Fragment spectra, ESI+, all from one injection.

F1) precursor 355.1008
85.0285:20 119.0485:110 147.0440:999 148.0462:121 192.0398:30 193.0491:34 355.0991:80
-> C16H19O9+; most likely C16H18O9 as [M+H]+. No structure assigned. Confidence 0.83. Retention 1.2 min.
Candidates for C16H18O9 [M+H]+, with the chance of each: O=C(C=Cc1ccc(O)cc1)OC1C(O)C(O)CC(O)(C(=O)O)C1O: 0.13; not listed: 0.87
Peak formulas, by exact mass: 119.0485 = C8H7O+; 147.0440 = C9H7O2+; 355.0991 = precursor

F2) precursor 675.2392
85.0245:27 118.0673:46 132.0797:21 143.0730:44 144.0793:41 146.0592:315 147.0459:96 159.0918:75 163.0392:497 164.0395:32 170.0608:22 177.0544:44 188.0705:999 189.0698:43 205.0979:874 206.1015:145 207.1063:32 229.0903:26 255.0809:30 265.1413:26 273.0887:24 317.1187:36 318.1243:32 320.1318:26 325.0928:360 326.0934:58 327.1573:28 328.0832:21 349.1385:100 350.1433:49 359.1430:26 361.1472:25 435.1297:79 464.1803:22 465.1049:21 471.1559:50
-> Ion formula probably C32H39N2O14+. Confidence 0.69. Retention 1.2 min.
Peak formulas, by exact mass: 146.0592 = C9H8NO+; 159.0918 = C10H11N2+; 163.0392 = C9H7O3+; 177.0544 = C10H9O3+; 188.0705 = C11H10NO2+; 189.0698 = C15H9+; 325.0928 = C18H15NO5+•; 349.1385 = C17H21N2O6+

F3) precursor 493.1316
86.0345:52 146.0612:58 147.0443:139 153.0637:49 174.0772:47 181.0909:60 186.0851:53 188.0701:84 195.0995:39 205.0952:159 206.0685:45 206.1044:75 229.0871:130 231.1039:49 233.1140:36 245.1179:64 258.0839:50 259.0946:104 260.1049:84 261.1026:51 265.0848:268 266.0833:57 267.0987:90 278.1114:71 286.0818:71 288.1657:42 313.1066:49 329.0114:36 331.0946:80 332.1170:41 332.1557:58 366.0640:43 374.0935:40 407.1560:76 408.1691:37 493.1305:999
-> The ion is C21H26NaO12+. This ion alone may not settle the call. Retention 1.2 min.

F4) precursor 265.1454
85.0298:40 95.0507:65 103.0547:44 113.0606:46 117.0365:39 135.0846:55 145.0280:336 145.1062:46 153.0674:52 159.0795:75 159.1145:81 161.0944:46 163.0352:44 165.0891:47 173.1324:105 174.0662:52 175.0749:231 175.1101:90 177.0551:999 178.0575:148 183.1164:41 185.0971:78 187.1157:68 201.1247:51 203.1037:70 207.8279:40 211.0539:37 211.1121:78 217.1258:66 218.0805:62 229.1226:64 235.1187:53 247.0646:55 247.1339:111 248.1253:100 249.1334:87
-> Neutral losses: H2O to 247.1339. Small ions: 173.1324 C13H17+. Retention 1.5 min.

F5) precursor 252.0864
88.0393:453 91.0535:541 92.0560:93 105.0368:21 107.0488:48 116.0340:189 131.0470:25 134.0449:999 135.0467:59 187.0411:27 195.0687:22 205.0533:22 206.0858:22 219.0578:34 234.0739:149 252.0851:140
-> [M+H]+ of C12H13NO5, probably Phenylacetylaspartic acid, O=C(O)CC(NC(=O)Cc1ccccc1)C(=O)O. Class: Carboxylic acids and derivatives. Confidence 0.90. Retention 1.5 min.
Candidates for C12H13NO5 [M+H]+, with the chance of each: Phenylacetylaspartic acid, O=C(O)CC(NC(=O)Cc1ccccc1)C(=O)O: 0.90; not listed: 0.10
Peak formulas, by exact mass: 88.0393 = C3H6NO2+; 91.0535 = C7H7+ benzyl/tropylium; 107.0488 = C7H7O+; 116.0340 = C4H6NO3+; 134.0449 = C4H8NO4+; 252.0851 = precursor

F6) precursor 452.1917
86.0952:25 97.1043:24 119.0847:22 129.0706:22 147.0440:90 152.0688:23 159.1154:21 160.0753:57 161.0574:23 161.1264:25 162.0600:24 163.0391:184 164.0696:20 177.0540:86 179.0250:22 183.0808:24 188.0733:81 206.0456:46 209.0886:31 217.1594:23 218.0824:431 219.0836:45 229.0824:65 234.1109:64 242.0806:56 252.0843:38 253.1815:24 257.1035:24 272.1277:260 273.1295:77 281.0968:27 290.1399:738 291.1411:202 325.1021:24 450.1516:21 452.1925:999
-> Ion formula probably C22H30NO9+. This scan alone may not settle the call. Retention 1.5 min.

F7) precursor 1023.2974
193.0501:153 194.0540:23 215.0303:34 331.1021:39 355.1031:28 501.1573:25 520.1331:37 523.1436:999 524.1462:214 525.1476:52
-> The ion is C44H56NaO26+. Much of the strong signal is not assigned to this ion. Retention 1.6 min.

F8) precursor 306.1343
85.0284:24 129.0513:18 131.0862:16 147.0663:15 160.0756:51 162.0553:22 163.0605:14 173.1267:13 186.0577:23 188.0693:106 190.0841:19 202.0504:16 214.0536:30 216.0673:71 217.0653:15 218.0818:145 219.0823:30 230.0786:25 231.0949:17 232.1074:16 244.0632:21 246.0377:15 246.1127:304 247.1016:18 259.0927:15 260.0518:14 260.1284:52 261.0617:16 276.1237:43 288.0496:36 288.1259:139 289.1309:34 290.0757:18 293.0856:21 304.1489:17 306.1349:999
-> The ion is C16H20NO5+. This scan alone may not settle the call. Retention 1.7 min.

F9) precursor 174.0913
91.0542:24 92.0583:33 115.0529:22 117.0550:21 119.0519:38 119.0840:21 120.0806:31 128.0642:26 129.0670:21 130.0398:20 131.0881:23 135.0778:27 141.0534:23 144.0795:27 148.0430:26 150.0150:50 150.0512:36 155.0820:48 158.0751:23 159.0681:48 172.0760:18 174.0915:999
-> C11H12NO+; most likely C11H11NO as [M+H]+. No structure assigned. Retention 1.8 min.

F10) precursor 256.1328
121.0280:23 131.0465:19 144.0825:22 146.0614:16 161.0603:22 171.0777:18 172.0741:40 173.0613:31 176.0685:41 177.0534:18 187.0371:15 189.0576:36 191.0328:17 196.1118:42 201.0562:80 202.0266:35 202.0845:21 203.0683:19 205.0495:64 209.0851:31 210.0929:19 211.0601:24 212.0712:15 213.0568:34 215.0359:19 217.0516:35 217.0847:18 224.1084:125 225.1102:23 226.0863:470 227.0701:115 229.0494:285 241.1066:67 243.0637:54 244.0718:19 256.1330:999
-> The ion is C16H18NO2+. Retention 1.8 min.

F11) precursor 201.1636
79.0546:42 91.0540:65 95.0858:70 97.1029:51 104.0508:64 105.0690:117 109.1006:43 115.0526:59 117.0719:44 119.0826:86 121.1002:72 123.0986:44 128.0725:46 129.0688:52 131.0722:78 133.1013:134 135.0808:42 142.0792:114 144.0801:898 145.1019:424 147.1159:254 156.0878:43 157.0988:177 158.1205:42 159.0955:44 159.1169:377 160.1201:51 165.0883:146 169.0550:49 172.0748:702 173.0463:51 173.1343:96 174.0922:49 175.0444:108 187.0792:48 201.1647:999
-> Ion formula probably C15H21+. Retention 1.9 min.

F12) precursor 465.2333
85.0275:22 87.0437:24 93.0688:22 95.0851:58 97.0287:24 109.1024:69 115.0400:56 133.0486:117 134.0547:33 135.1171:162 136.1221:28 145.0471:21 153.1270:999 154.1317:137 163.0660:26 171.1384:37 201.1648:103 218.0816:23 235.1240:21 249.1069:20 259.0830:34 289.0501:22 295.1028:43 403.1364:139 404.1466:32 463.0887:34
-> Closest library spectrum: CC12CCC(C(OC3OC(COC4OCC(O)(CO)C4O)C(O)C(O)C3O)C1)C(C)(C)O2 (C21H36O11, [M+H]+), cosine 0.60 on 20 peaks; too weak to name it. Small ions: 153.1270 C10H17O+, 135.1171 C10H15+, 95.0851 C7H11+. Retention 1.9 min.

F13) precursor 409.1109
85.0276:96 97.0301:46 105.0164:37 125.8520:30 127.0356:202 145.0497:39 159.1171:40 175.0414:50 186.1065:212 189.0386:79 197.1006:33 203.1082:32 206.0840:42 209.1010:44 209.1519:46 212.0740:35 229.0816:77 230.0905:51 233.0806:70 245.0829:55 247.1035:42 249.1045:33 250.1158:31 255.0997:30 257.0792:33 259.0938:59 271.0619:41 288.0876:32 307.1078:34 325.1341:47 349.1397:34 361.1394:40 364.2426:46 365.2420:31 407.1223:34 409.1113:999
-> The ion is C17H22NaO10+. This ion alone may not settle the call. Retention 2.0 min.

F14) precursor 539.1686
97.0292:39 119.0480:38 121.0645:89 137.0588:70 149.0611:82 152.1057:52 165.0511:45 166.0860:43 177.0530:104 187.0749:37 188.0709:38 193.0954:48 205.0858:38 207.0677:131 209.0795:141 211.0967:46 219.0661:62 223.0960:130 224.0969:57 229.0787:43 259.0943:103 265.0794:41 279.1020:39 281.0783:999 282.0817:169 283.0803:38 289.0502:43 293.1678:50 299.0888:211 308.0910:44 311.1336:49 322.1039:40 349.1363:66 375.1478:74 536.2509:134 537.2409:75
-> Ion formula probably C30H28NaO8+. Confidence 0.84. Retention 2.1 min.
Peak formulas, by exact mass: 121.0645 = C8H9O+; 137.0588 = C8H9O2+; 165.0511 = C7H10NaO3+; 211.0967 = C11H15O4+; 223.0960 = C12H15O4+; 259.0943 = C13H16NaO4+; 281.0783 = C15H14NaO4+; 299.0888 = C15H16NaO5+

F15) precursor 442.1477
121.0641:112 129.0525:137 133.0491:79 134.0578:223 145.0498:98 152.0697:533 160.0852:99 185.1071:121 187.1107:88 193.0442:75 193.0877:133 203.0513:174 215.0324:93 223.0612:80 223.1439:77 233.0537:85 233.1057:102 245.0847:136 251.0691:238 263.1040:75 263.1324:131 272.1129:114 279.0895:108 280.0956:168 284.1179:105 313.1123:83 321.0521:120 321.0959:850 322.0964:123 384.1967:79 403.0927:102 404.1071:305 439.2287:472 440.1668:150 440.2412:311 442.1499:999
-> Neutral losses: C6H10O5 to 280.0956. Retention 2.1 min.

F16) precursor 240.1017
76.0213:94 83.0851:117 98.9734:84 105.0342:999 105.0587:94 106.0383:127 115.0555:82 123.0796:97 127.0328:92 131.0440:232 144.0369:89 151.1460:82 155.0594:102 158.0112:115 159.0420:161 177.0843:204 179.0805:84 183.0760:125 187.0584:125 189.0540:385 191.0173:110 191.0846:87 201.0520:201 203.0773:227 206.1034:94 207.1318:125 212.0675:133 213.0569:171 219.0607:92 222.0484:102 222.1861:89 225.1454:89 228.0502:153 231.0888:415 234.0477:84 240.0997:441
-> Ion formula probably C15H14NO2+. This scan alone may not settle the call. Much of the strong signal is not assigned to this ion. Retention 2.2 min.

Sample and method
Organism or sample type: Citrus sinensis
Acquired on: maXis 4G
Preparation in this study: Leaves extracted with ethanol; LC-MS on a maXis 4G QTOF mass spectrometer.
Extract: ethanol
Material: leaf
Method: maXis 4G LC-MS
Title: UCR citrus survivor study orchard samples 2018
